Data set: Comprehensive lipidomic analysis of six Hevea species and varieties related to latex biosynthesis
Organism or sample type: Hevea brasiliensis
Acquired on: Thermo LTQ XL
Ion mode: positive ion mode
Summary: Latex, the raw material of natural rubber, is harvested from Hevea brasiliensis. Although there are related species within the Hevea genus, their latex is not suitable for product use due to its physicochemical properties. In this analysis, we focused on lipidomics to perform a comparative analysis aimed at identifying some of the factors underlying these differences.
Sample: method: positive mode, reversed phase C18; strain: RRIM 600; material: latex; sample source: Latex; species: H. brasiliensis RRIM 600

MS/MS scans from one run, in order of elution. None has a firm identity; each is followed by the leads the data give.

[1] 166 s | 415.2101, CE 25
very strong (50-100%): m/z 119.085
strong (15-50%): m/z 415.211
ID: Tentative composition C24H31O6+.
Fragment ions: 415.211 C24H31O6+ (precursor); 119.085 C9H11+
Ranked candidates for C24H32O7 [M+H-H2O]+: Schizandrin, COc1cc2c(c(OC)c1OC)-c1c(cc(OC)c(OC)c1OC)CC(C)(O)C(C)C2 0.18; not listed 0.82

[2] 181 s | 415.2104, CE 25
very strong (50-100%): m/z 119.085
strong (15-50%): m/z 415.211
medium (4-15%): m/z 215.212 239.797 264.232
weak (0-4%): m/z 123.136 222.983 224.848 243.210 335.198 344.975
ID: Tentative composition C24H31O6+.
Fragment ions: 415.211 C24H31O6+ (precursor); 119.085 C9H11+
Ranked candidates: Schizandrin, COc1cc2c(c(OC)c1OC)-c1c(cc(OC)c(OC)c1OC)CC(C)(O)C(C)C2 as [M+H-H2O]+ 0.38; Dimethyldibenzylidene sorbitol, Cc1ccc(C2OC3COC(c4ccc(C)c(C)c4)OC3C(C(O)CO)O2)cc1C as [M+H]+ 0.05; not listed 0.57

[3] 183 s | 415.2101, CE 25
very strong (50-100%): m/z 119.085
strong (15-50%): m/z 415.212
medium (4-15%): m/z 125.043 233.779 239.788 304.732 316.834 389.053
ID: Tentative composition C24H31O6+. This scan alone may not settle the call.
Fragment ions: 415.212 C24H31O6+ (precursor); 125.043 C3H9O5+; 119.085 C9H11+
Ranked candidates: Schizandrin, COc1cc2c(c(OC)c1OC)-c1c(cc(OC)c(OC)c1OC)CC(C)(O)C(C)C2 as [M+H-H2O]+ 0.27; Dimethyldibenzylidene sorbitol, Cc1ccc(C2OC3COC(c4ccc(C)c(C)c4)OC3C(C(O)CO)O2)cc1C as [M+H]+ 0.04; not listed 0.69

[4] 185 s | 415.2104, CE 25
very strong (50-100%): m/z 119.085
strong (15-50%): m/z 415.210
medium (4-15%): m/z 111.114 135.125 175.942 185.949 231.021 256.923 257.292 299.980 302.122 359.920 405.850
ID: Tentative composition C24H31O6+.
Fragment ions: 415.210 C24H31O6+ (precursor); 119.085 C9H11+
Ranked candidates: Schizandrin, COc1cc2c(c(OC)c1OC)-c1c(cc(OC)c(OC)c1OC)CC(C)(O)C(C)C2 as [M+H-H2O]+ 0.29; Dimethyldibenzylidene sorbitol, Cc1ccc(C2OC3COC(c4ccc(C)c(C)c4)OC3C(C(O)CO)O2)cc1C as [M+H]+ 0.05; not listed 0.66

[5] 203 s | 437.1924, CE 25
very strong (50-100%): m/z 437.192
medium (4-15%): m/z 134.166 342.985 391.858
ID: Tentative composition C24H30NaO6+. This ion alone may not settle the call.

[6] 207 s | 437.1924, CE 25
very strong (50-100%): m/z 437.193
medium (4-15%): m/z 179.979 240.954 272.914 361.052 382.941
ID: Tentative composition C24H30NaO6+. This ion alone may not settle the call.

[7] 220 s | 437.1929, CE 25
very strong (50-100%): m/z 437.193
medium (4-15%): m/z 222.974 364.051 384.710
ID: Composition C24H30NaO6+; not identified further. This ion alone may not settle the call.

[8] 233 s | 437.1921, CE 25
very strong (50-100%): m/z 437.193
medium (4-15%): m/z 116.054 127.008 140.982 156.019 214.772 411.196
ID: Tentative composition C24H30NaO6+. This ion alone may not settle the call.

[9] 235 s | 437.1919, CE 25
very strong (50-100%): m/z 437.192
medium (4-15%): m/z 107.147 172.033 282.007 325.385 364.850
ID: Tentative composition C24H30NaO6+. This ion alone may not settle the call.

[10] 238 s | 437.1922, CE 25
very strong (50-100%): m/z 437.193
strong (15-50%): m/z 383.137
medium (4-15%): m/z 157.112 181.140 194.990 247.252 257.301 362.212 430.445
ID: Tentative composition C24H30NaO6+. This ion alone may not settle the call.

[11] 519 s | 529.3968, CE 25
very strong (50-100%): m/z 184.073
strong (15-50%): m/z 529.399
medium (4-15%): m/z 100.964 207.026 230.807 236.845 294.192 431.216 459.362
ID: Tentative formulas, best first: C25H58N2O7P+ (score 0.15, explains 39%).

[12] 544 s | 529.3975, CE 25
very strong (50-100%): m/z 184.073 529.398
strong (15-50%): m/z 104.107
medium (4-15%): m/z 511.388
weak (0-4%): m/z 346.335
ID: Tentative formulas, best first: C25H58N2O7P+ (score 0.74, explains 74%). Assuming C25H58N2O7P+: assigned ions: 184.073 C5H15NO4P+, 104.107 C5H14NO+.

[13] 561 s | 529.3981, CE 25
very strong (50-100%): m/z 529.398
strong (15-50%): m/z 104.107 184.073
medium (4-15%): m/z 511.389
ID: Tentative formulas, best first: C25H58N2O7P+ (score 0.08, explains 49%).

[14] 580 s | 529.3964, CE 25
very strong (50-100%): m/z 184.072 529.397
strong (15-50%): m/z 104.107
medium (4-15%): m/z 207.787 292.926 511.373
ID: Tentative formulas, best first: C25H58N2O7P+ (score 0.13, explains 55%).

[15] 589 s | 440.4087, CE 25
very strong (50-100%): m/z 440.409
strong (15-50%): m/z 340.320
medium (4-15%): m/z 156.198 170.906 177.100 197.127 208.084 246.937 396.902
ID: Tentative composition C27H54NO3+. This scan alone may not settle the call.

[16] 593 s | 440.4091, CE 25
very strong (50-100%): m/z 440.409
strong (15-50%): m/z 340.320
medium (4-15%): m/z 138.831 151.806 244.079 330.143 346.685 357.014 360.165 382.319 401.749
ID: Tentative composition C27H54NO3+.

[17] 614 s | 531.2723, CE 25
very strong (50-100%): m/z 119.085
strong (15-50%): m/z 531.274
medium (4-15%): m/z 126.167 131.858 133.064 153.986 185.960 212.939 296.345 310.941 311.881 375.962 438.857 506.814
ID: Tentative composition C33H39O6+. This scan alone may not settle the call.
Fragment ions: 531.274 C33H39O6+ (precursor); 133.064 C9H9O+; 119.085 C9H11+

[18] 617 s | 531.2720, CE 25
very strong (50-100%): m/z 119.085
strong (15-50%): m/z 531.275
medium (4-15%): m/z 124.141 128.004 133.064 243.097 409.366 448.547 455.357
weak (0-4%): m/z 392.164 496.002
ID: Tentative composition C33H39O6+. This scan alone may not settle the call.
Fragment ions: 531.275 C33H39O6+ (precursor); 133.064 C9H9O+; 119.085 C9H11+

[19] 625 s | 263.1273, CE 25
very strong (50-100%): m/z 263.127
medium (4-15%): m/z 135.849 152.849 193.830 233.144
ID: Tentative composition C15H19O4+.

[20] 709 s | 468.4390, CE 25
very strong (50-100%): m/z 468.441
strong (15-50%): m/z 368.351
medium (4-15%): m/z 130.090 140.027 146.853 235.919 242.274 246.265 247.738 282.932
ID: Composition C29H58NO3+; not identified further. This scan alone may not settle the call.

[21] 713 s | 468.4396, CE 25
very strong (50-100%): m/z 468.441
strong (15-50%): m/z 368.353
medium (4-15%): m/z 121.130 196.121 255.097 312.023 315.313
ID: Composition C29H58NO3+; not identified further. This scan alone may not settle the call.

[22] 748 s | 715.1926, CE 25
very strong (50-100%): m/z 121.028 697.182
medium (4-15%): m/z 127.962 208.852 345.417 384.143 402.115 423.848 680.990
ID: Tentative formulas, best first: C28H40KN2O17+ (score 0.24, explains 67%).

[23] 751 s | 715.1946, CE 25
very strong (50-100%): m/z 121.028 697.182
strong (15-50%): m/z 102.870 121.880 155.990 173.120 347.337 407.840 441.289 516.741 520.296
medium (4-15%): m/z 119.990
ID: Tentative formulas, best first: C31H37F2N2O13S+ (score 1.00, explains 58%). If right, neutral C31H36F2N2O13S, [M+H]+. Precursor loses H2O to 697.182.

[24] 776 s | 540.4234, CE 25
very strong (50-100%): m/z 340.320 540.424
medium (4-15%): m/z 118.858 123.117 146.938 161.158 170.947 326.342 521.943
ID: Tentative composition C31H58NO6+. This scan alone may not settle the call.
Fragment ions: 540.424 C31H58NO6+ (precursor); 340.320 C21H42NO2+; 123.117 C9H15+

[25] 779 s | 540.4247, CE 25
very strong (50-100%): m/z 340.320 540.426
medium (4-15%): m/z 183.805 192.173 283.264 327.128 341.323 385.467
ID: Tentative composition C31H58NO6+. This scan alone may not settle the call.
Fragment ions: 540.426 C31H58NO6+ (precursor); 340.320 C21H42NO2+; 192.173 C13H22N+
Ranked candidates for C31H57NO6 [M+H]+: CCCCCCCCCCCCCCC=CCCC(C(=O)OC)N(C(=O)OC(C)(C)C)C(=O)OC(C)(C)C 0.12; not listed 0.88

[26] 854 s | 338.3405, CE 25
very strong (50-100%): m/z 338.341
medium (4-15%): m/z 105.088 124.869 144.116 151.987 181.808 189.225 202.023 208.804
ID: Tentative composition C22H44NO+. This scan alone may not settle the call.

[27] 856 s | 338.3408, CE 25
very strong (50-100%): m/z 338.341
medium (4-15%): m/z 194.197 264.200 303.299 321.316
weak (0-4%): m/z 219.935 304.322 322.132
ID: Composition C22H44NO+; not identified further. This scan alone may not settle the call.

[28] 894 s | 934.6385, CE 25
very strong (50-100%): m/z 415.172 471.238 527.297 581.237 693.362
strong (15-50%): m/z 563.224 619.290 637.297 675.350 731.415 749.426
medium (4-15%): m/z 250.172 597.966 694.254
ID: Tentative composition C56H88NO10+. This scan alone may not settle the call.

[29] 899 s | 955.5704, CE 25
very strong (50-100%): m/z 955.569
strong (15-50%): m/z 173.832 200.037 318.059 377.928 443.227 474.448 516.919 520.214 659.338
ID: Tentative composition C56H84KO10+. This ion alone may not settle the call.
